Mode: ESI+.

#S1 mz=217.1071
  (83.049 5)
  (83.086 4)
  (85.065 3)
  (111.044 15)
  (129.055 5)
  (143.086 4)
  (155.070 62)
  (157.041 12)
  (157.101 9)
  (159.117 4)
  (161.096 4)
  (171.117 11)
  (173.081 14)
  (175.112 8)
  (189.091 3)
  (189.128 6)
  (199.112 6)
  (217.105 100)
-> Best ion formula, uncertain: C10H17O5+. Likely class: Carboxylic acids and derivatives. tR 14.8 min.
Peak formulas, by exact mass: m/z 83.049 C5H7O+ (C5H10O4 lost); m/z 83.086 C6H11+ (C4H6O5 lost); m/z 85.065 C5H9O+ (C5H8O4 lost); m/z 111.044 C6H7O2+ (C4H10O3 lost); m/z 129.055 C6H9O3+ (C4H8O2 lost); m/z 155.070 C8H11O3+ (C2H6O2 lost); m/z 173.081 C8H13O4+ (C2H4O lost); m/z 217.105 precursor

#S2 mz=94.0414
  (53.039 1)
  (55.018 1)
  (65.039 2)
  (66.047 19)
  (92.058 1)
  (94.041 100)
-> Neutral losses: CO to 66.047. Low-mass fragments fit 65.039 C5H5+. tR 14.6 min.

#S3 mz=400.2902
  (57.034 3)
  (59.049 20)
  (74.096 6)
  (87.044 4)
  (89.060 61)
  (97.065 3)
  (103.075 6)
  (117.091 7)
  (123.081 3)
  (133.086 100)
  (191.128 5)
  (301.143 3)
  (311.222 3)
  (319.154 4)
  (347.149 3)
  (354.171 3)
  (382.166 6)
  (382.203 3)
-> C18H42NO8+; most likely C18H38O8 as [M+NH4]+. No structure assigned. tR 14.7 min.
Possible structures for C18H38O8 [M+NH4]+ (probability): 6% CC(CO)OCC(C)OCC(C)OCC(C)OCCOCCOCCO (in silico); 4% CCCCOCCOCCOCCOCCOCCOCCOCCO; 3% CC(O)COC(C)COC(C)COC(C)COCCOCCOCCO (in silico); 87% something else
Peak formulas, by exact mass: m/z 59.049 C3H7O+; m/z 87.044 C4H7O2+; m/z 89.060 C4H9O2+; m/z 103.075 C5H11O2+; m/z 117.091 C6H13O2+; m/z 133.086 C6H13O3+; m/z 191.128 C9H19O4+

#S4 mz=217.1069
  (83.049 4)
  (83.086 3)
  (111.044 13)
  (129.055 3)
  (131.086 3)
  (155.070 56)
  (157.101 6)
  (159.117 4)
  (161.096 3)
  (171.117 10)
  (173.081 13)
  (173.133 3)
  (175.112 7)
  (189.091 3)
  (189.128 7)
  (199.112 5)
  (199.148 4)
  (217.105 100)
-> Tentative formulas, best first: C10H17O5+ (48% of fragment height). If right, neutral C10H16O5, [M+H]+. If C10H17O5+: assigned ions: 173.081 C8H13O4+, 155.070 C8H11O3+, 129.055 C6H9O3+, 111.044 C6H7O2+, 83.086 C6H11+, 83.049 C5H7O+. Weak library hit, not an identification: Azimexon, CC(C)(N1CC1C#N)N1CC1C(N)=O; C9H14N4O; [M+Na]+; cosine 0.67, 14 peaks. tR 15.0 min.

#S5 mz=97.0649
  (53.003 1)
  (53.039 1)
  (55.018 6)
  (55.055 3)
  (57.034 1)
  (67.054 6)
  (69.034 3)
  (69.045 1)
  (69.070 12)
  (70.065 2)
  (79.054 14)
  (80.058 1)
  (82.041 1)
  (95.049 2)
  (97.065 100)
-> Neutral losses: H2O to 79.054, CO to 69.070, CH2O to 67.054, C3H6 to 55.018. Low-mass fragments fit 95.049 C6H7O+, 79.054 C6H7+, 69.070 C5H9+, 69.045 C3H5N2+, 69.034 C4H5O+, 67.054 C5H7+, 57.034 C3H5O+, 55.055 C4H7+, 55.018 C3H3O+. tR 14.7 min.

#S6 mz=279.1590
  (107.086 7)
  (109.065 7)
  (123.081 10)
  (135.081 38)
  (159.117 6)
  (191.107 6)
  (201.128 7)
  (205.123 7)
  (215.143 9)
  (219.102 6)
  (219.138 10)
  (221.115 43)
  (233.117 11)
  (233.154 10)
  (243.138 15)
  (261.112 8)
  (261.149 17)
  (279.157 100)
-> Neutral losses: H2O to 261.149, 2 H2O to 243.138, CH2O2 to 233.154, C2H6O to 233.117. Low-mass fragments fit 159.117 C12H15+, 135.081 C9H11O+, 123.081 C8H11O+, 109.065 C7H9O+, 107.086 C8H11+. tR 14.7 min.

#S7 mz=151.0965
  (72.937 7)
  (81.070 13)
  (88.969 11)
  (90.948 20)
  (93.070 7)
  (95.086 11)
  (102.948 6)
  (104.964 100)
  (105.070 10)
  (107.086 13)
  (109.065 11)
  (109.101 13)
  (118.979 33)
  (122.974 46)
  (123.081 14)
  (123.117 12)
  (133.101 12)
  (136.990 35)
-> C6H15O4+; most likely C6H14O4 as [M+H]+. No structure assigned. Some main peaks are unassigned, so the spectrum may be mixed. tR 14.9 min.

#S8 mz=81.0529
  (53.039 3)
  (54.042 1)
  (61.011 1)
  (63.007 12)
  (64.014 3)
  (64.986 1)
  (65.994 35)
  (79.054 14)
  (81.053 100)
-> Best ion formula, uncertain: C5H6N+. What was isolated is the M+1 isotope of that ion. tR 14.7 min.

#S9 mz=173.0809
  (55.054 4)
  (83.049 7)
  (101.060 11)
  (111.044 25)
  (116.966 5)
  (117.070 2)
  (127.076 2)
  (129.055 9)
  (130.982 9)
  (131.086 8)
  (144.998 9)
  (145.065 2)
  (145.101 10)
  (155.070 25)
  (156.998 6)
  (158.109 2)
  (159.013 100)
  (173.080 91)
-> Ion formula C8H13O4+; adduct and structure open. Possibly formed in the source. tR 14.8 min.

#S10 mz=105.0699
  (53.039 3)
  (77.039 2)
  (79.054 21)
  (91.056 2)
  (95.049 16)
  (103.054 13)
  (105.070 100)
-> Ion formula C8H9+; adduct and structure open. tR 14.6 min.

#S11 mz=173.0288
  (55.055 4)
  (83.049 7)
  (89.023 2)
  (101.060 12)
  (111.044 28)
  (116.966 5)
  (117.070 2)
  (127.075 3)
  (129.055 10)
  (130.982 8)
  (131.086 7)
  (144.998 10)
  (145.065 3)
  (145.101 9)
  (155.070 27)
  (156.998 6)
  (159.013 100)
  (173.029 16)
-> Low-mass fragments fit 111.044 C6H7O2+, 101.060 C5H9O2+. tR 14.5 min.

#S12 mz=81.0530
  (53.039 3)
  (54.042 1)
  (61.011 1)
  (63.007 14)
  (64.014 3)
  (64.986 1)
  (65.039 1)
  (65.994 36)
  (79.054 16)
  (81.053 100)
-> Best ion formula, uncertain: C5H6N+. What was isolated is the M+1 isotope of that ion. tR 14.6 min.

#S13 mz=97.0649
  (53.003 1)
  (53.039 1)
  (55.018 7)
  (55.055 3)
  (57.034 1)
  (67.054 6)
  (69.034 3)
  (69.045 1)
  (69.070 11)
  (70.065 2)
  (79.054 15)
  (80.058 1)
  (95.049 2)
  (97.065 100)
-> Neutral losses: H2O to 79.054, CO to 69.070, CH2O to 67.054, C3H6 to 55.018. Low-mass fragments fit 95.049 C6H7O+, 79.054 C6H7+, 69.070 C5H9+, 69.045 C3H5N2+, 69.034 C4H5O+, 67.054 C5H7+, 57.034 C3H5O+, 55.055 C4H7+, 55.018 C3H3O+. tR 15.1 min.

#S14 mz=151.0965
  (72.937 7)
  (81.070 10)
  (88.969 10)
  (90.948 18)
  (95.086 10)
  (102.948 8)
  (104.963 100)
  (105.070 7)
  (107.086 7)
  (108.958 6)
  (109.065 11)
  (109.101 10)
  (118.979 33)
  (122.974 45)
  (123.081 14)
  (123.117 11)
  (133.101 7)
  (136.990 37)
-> C6H15O4+; most likely C6H14O4 as [M+H]+. No structure assigned. Some main peaks are unassigned, so the spectrum may be mixed. tR 14.7 min.

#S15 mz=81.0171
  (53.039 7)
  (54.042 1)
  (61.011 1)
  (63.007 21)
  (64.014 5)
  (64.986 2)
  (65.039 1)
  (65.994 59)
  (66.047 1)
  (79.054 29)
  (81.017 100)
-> Neutral losses: H2O to 63.007. tR 14.8 min.

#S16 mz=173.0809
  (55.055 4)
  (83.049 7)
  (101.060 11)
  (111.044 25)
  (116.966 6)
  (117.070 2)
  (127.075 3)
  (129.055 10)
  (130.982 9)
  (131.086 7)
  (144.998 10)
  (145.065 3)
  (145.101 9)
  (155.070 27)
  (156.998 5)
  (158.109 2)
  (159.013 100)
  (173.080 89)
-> Ion formula C8H13O4+; adduct and structure open. Possibly formed in the source. tR 14.5 min.

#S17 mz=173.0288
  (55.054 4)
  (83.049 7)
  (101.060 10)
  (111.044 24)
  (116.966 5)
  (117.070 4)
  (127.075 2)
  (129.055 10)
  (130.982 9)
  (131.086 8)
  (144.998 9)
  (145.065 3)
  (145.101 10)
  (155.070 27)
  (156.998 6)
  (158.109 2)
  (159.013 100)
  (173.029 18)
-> Low-mass fragments fit 101.060 C5H9O2+. tR 14.9 min.

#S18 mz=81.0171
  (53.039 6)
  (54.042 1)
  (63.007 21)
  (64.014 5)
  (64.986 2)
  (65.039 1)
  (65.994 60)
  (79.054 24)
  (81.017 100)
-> Neutral losses: H2O to 63.007. tR 14.6 min.

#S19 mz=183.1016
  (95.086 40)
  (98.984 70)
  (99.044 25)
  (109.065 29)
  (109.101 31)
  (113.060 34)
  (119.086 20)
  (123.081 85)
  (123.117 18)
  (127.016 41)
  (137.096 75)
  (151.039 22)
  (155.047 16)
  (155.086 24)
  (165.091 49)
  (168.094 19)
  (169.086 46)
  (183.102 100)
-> C10H15O3+; most likely C10H14O3 as [M+H]+. No structure assigned. tR 14.5 min.
Peak formulas, by exact mass: m/z 95.086 C7H11+ (C3H4O3 lost); m/z 99.044 C5H7O2+ (C5H8O lost); m/z 109.065 C7H9O+ (C3H6O2 lost); m/z 109.101 C8H13+ (C2H2O3 lost); m/z 113.060 C6H9O2+ (C4H6O lost); m/z 119.086 C9H11+ (CH2O2 + H2O lost); m/z 123.081 C8H11O+ (C2H4O2 lost); m/z 137.096 C9H13O+ (CH2O2 lost); m/z 165.091 C10H13O2+ (H2O lost); m/z 169.086 C9H13O3+ (CH2 lost); m/z 183.102 precursor

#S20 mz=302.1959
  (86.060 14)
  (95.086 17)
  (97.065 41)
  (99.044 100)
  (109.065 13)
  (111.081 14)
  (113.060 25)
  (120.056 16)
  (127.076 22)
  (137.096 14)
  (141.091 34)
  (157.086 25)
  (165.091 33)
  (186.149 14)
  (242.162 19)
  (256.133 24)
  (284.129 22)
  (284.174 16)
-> Best ion formula, uncertain: C15H28NO5+. tR 15.0 min.
Peak formulas, by exact mass: m/z 86.060 C4H8NO+; m/z 95.086 C7H11+; m/z 97.065 C6H9O+; m/z 99.044 C5H7O2+; m/z 109.065 C7H9O+ (C8H19NO4 lost); m/z 111.081 C7H11O+ (C8H17NO4 lost); m/z 113.060 C6H9O2+ (C9H19NO3 lost); m/z 127.076 C7H11O2+ (C8H17NO3 lost); m/z 137.096 C9H13O+ (C6H15NO4 lost); m/z 141.091 C8H13O2+ (C7H15NO3 lost); m/z 157.086 C8H13O3+ (C7H15NO2 lost); m/z 165.091 C10H13O2+ (C5H15NO3 lost); m/z 186.149 C10H20NO2+ (C5H8O3 lost)

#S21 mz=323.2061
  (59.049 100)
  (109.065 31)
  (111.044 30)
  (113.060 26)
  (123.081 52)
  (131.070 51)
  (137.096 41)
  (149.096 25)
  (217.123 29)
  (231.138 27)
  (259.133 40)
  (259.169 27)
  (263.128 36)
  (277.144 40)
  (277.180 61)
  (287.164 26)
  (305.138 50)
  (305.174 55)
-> C15H31O7+; most likely C15H30O7 as [M+H]+. No structure assigned. Likely class: Organooxygen compounds. This scan alone may not settle the call. tR 15.1 min.
Possible structures for C15H30O7 [M+H]+ (probability): 15% CC(O)COC(C)COC(C)COC(C)COC(C)C(=O)O (in silico); 3% CC(O)COC(C)COC(C)COC(C)COCCC(=O)O; 82% something else
Peak formulas, by exact mass: m/z 59.049 C3H7O+; m/z 109.065 C7H9O+; m/z 111.044 C6H7O2+; m/z 113.060 C6H9O2+; m/z 123.081 C8H11O+; m/z 131.070 C6H11O3+ (C9H20O4 lost); m/z 137.096 C9H13O+ (C6H18O6 lost); m/z 149.096 C10H13O+ (C5H18O6 lost)

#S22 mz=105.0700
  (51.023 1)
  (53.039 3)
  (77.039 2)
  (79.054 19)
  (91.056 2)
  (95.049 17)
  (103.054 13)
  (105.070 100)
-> Ion formula C8H9+; adduct and structure open. tR 15.0 min.

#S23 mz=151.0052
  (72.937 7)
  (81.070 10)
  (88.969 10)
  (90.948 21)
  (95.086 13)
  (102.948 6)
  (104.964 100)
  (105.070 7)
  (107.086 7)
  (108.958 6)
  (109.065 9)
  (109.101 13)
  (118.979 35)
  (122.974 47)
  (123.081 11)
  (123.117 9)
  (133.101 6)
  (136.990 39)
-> Likely inorganic or metal-containing ion. tR 15.1 min.

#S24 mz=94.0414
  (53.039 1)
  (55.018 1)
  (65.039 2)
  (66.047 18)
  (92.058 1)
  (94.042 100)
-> Neutral losses: CO to 66.047. Low-mass fragments fit 65.039 C5H5+. tR 15.0 min.

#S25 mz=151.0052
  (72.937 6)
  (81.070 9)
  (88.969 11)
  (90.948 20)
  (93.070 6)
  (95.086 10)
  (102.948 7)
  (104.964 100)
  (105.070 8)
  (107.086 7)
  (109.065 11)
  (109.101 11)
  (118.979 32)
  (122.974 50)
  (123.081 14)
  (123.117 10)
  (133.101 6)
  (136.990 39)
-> Likely inorganic or metal-containing ion. tR 14.7 min.

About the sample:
Acquired on: Q Exactive HF
Study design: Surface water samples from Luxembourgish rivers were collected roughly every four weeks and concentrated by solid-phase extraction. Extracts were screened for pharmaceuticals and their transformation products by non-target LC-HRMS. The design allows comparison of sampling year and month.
Sample: method: LC-HRMS Q Exactive HF, positive mode; extract: solid-phase extraction (HLB disk), acetonitrile/water 10:90; material: river surface water; setting: river, Luxembourg monitoring
Data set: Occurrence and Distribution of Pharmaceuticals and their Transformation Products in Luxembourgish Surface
